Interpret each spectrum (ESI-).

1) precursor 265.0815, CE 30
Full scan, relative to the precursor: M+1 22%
140.034[401] C6H6NO3-;112.040[138] C5H6NO2-;112.004[75] C4H2NO3-;96.960[95];65.999[999] C3NO-
-> Ion formula probably C12H13N2O5-. Another ion of the same compound would help confirm this. RT 0.4 min.

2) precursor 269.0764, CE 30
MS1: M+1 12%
223.036[81] C9H7N2O5- loss of C2H6O;180.038[110];180.028[511] C8H6NO4- loss of C3H7NO2;179.058[109];179.046[528] C8H7N2O3- loss of C3H6O3;155.033[999] C7H7O4-;151.999[402];151.048[217];151.021[334];150.008[150];125.997[473];112.041[86] C5H6NO2-;108.007[85];107.025[324] C5H3N2O-;107.000[394] C2H3O5-;106.016[280];98.002[256];82.004[172];80.964[110];79.957[280];65.998[188] C3NO-;41.013[443]
-> Ion C11H13N2O6-, likely [M-H]- of C11H14N2O6; structure open. This scan alone may not settle the call. RT 0.4 min.

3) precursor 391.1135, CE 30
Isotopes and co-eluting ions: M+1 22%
359.087[230] C17H15N2O7- loss of CH4O;278.066[111] C13H12NO6-;269.055[72] C14H9N2O4-;266.065[157] C12H12NO6-;248.055[298] C12H10NO5-;234.040[996] C11H8NO5-;222.077[350] C11H12NO4-;206.046[999] C10H8NO4-;195.065[79] C10H11O4-;192.065[120] C10H10NO3-;190.050[903] C10H8NO3-;178.050[610] C9H8NO3-;176.035[347] C9H6NO3-;163.027[67];162.055[246] C9H8NO2-;146.024[304];141.038[43];140.035[87] C6H6NO3-;118.030[120] C7H4NO-;113.043[202];112.040[655] C5H6NO2-;65.999[254] C3NO-
-> Ion C18H19N2O8-, likely [M-H]- of C18H20N2O8; structure open. RT 0.4 min.

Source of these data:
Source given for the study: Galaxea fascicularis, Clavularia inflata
Mass spectrometer: ABI Sciex 6600 TripleTOF
Treatment: control (27 °C)
Time: 72 h
Material: whole coral holobiont
Method: HILIC, negative mode
Sample: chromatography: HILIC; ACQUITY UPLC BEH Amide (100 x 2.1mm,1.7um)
Project: Lineage-Specific Thermal Tolerance Mechanisms in Stony and Soft Corals: Insights from Photophysiology and Metabolomics
Accession: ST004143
